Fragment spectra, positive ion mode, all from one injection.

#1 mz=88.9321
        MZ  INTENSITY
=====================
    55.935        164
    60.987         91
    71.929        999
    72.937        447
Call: Reads as inorganic or metal-containing ion. Confidence 0.80.

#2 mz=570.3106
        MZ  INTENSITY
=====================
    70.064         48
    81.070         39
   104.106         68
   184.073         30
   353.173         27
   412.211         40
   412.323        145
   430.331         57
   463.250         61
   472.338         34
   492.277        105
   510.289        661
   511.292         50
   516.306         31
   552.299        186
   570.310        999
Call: C29H48NO8S+; most likely C29H47NO8S as [M+H]+. No structure assigned. Likely class: Steroids and steroid derivatives. Confidence 0.83.
Peak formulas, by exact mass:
70.064 C4H8N+
81.070 C6H9+
104.106 C5H14NO+
430.331 C27H44NO3+
463.250 C26H39O5S+
492.277 C27H42NO5S+ loss of C2H6O3
510.289 C27H44NO6S+ loss of C2H4O2
552.299 C29H46NO7S+ loss of H2O
570.310 precursor

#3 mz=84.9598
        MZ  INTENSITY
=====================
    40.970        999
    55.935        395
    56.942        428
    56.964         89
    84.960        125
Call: Reads as inorganic or metal-containing ion. Confidence 0.80.

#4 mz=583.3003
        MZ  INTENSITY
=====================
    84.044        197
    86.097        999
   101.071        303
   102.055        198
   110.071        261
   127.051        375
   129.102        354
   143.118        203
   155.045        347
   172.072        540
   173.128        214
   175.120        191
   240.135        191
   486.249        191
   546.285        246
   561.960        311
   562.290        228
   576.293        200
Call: By mass alone: 172.072 C6H10N3O3+, 155.045 C6H7N2O3+, 143.118 C7H15N2O+, 129.102 C6H13N2O+, 127.051 C5H7N2O2+, 110.071 C5H8N3+, 102.055 C4H8NO2+, 101.071 C4H9N2O+, 86.097 C5H12N+, 84.044 C4H6NO+. Often a marker: 110.071 (histidine immonium), 86.097 (leucine or isoleucine immonium), 84.044 (glutamate or glutamine fragment); isomers are possible. No confident formula. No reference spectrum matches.

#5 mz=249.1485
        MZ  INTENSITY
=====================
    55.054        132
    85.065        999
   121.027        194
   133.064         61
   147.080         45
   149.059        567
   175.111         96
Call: Likely 1-(4-ethoxyphenyl)-2-(1-methoxycyclobutyl)ethanone, CCOc1ccc(C(=O)CC2(OC)CCC2)cc1 (C15H20O3, [M+H]+). Confidence 0.71.
Ranked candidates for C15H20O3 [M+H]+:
1-(4-ethoxyphenyl)-2-(1-methoxycyclobutyl)ethanone, CCOc1ccc(C(=O)CC2(OC)CCC2)cc1 (0.71)
none of these (0.29)
Peak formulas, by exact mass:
55.054 C4H7+
85.065 C5H9O+ from *C1(OC)CCC1
121.027 C7H5O2+
133.064 C9H9O+
147.080 C10H11O+
149.059 C9H9O2+ from *C(=O)c1ccc(OCC)cc1
175.111 C12H15O+ loss of C3H6O2

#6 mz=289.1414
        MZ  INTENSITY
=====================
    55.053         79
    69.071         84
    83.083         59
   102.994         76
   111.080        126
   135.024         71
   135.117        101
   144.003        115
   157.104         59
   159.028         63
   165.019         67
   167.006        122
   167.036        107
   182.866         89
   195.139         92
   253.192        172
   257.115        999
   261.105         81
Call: Best ion formula, uncertain: C15H22NaO4+. Confidence 0.89.
Peak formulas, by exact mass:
55.053 C4H7+
69.071 C5H9+
111.080 C7H11O+
135.117 C10H15+
257.115 C14H18NaO3+ loss of CH4O

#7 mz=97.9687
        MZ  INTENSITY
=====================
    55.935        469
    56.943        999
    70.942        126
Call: Reads as inorganic or metal-containing ion. Confidence 0.80.

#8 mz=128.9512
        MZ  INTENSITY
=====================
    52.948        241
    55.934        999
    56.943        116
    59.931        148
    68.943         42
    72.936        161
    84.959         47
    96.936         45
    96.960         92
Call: Reads as inorganic or metal-containing ion. Confidence 0.80.

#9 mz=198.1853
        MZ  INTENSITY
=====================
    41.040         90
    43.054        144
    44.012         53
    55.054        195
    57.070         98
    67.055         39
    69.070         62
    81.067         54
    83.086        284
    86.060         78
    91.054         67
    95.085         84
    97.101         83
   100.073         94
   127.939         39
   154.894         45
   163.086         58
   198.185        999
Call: Best ion formula, uncertain: C12H24NO+. This spectrum alone may not be enough to confirm it. Confidence 0.71.
Ranked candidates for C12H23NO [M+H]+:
Azacyclotridecan-2-one, O=C1CCCCCCCCCCCN1 (0.49)
none of these (0.51)
Peak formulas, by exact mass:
43.054 C3H7+
44.012 CH2NO+
55.054 C4H7+
57.070 C4H9+
69.070 C5H9+
83.086 C6H11+
86.060 C4H8NO+
91.054 C7H7+
95.085 C7H11+
97.101 C7H13+
198.185 precursor

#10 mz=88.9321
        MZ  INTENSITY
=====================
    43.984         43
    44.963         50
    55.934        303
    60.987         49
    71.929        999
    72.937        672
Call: Reads as inorganic or metal-containing ion. Confidence 0.80.

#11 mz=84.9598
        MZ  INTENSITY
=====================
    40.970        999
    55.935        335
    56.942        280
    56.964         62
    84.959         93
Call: Reads as inorganic or metal-containing ion. Confidence 0.80.

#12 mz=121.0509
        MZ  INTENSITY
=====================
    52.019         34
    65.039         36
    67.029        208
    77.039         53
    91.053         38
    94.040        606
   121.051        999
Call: Likely Purine, c1ncc2nc[nH]c2n1 (C5H4N4, [M+H]+). Confidence 0.85.
Ranked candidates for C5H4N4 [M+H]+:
Purine, c1ncc2nc[nH]c2n1 (0.85)
none of these (0.15)
Peak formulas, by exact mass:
52.019 C3H2N+ loss of C2H3N3
67.029 C3H3N2+ loss of C2H2N2
94.040 C4H4N3+ loss of HCN
121.051 precursor

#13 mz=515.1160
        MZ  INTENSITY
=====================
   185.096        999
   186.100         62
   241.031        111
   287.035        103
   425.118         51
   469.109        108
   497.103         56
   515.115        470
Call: Neutral losses: CH2O2 to 469.109. Candidate ion formulas, none certain: C20H23N2O14+, score 0.78. If right, neutral C20H22N2O14, [M+H]+. If C20H23N2O14+: fragment formulas: 497.103 C20H21N2O13+, 469.109 C19H21N2O12+, 425.118 C18H21N2O10+, 287.035 C6H11N2O11+, 241.031 C5H9N2O9+, 185.096 C13H13O+. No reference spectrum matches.

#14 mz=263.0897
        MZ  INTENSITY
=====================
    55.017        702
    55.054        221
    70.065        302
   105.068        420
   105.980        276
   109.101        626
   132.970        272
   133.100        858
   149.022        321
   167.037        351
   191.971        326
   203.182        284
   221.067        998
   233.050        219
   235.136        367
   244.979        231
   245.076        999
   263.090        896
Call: By mass alone: 133.100 C10H13+, 109.101 C8H13+, 70.065 C4H8N+, 55.054 C4H7+, 55.017 C3H3O+. Often a marker: 70.065 (proline immonium); isomers are possible. No confident formula. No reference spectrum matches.

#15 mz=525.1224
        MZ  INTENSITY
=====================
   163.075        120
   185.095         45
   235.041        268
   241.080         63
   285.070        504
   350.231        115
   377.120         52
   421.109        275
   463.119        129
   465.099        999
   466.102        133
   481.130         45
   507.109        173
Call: Neutral losses: H2O to 507.109, C2H4O2 to 465.099. No confident formula. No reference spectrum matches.

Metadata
Sample origin: Homo sapiens
MS platform: 6545 Q-TOF LC/MS
Dose: 10 uL injection
Title: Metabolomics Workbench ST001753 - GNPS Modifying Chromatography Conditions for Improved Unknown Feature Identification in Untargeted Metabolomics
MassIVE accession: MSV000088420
